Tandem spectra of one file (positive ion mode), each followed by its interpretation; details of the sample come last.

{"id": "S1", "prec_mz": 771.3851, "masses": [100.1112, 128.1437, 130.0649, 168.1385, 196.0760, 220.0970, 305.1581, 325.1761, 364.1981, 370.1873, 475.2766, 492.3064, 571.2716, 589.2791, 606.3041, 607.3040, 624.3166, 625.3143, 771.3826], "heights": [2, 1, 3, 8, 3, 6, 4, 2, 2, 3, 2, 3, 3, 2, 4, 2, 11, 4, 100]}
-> Small ions: 168.1385 C10H18NO+, 130.0649 C9H8N+, 128.1437 C8H18N+, 100.1112 C6H14N+. Commonly read as 130.0649 (indole methylene), though other structures fit. Eluted at 878 s.

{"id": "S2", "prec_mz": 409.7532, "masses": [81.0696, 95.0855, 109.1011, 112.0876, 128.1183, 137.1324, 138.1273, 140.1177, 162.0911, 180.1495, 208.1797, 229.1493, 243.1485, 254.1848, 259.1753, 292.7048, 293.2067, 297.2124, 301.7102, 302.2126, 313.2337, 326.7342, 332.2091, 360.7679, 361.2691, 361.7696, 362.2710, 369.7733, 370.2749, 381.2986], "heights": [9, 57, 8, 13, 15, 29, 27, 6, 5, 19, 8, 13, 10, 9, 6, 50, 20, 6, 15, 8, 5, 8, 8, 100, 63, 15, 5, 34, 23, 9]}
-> Small ions: 138.1273 C9H16N+, 137.1324 C10H17+, 109.1011 C8H13+, 95.0855 C7H11+, 81.0696 C6H9+. Eluted at 930 s.

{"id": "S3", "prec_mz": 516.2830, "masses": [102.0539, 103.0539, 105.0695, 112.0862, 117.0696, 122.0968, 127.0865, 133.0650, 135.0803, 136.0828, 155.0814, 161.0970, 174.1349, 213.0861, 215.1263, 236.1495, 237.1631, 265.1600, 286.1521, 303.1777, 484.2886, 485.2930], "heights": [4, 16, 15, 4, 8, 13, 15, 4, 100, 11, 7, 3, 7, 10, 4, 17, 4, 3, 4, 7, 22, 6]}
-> Small ions: 122.0968 C8H12N+, 117.0696 C9H9+, 105.0695 C8H9+, 103.0539 C8H7+. Eluted at 1000 s.

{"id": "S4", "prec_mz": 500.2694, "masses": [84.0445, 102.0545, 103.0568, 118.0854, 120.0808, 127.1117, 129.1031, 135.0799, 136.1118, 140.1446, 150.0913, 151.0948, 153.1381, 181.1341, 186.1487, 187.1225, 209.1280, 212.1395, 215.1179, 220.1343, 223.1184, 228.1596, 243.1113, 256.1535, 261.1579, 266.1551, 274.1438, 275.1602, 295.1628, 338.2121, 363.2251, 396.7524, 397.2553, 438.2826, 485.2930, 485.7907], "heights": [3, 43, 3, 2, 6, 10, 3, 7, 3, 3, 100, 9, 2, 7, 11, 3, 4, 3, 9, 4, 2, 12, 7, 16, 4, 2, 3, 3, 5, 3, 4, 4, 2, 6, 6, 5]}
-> Small ions: 120.0808 C8H10N+, 102.0545 C4H8NO2+. Eluted at 1003 s.

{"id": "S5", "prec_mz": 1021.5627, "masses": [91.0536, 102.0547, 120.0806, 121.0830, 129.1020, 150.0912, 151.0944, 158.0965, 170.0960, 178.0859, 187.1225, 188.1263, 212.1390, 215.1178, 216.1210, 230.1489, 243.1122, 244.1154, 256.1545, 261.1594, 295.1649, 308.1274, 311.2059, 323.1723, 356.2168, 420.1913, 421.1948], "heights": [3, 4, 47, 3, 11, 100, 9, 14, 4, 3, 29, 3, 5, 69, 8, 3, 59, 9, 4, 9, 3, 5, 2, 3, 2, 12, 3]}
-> Small ions: 158.0965 C11H12N+, 120.0806 C8H10N+. Commonly read as 120.0806 (phenylalanine immonium), though other structures fit. Eluted at 1006 s.

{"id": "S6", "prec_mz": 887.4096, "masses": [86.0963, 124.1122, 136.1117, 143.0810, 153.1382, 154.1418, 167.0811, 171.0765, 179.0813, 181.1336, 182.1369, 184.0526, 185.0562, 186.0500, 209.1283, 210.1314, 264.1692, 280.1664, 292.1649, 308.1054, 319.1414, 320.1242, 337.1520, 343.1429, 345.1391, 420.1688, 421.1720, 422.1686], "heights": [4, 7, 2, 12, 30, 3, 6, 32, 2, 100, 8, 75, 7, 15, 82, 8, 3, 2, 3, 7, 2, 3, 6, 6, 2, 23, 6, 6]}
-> Small ions: 153.1382 C9H17N2+, 143.0810 C6H11N2O2+, 124.1122 C8H14N+. Eluted at 1044 s.

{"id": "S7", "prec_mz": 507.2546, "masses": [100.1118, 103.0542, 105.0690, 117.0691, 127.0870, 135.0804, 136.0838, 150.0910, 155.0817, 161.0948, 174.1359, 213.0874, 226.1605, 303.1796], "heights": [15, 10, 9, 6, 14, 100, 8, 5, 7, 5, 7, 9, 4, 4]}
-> Small ions: 127.0870 C6H11N2O+, 117.0691 C9H9+, 103.0542 C8H7+, 100.1118 C6H14N+. Candidate ion formulas, none certain: C26H39N2O6S+ (100% of fragment height). Eluted at 1048 s.

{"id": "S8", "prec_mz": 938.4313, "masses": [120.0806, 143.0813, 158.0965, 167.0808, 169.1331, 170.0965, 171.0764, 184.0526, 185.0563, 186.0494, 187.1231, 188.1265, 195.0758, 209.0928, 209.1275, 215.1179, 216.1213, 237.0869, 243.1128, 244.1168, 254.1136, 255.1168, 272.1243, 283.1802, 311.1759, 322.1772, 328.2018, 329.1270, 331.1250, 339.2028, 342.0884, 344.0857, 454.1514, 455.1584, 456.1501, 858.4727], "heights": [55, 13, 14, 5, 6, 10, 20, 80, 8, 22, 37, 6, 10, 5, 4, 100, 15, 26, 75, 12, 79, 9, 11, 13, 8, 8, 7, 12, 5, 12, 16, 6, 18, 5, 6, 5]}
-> Small ions: 170.0965 C12H12N+, 158.0965 C11H12N+, 120.0806 C8H10N+. Commonly read as 120.0806 (phenylalanine immonium), though other structures fit. Eluted at 1063 s.

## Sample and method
Source given for the study: freshwater phytoplankton environmental sample
Mass spectrometer: impact
Study design: Phytoplankton and cyanopeptide profiles were studied in three hypertrophic fishponds sampled monthly from April to September. Plankton-net biomass extracts were analysed by LC-MS/MS and GNPS molecular networking.
Sample: extract: 75% methanol in water; material: plankton net biomass from pond surface water; setting: eutrophic fishpond; method: C18 reversed-phase, ESI positive, Bruker Impact HD QTOF
Dataset: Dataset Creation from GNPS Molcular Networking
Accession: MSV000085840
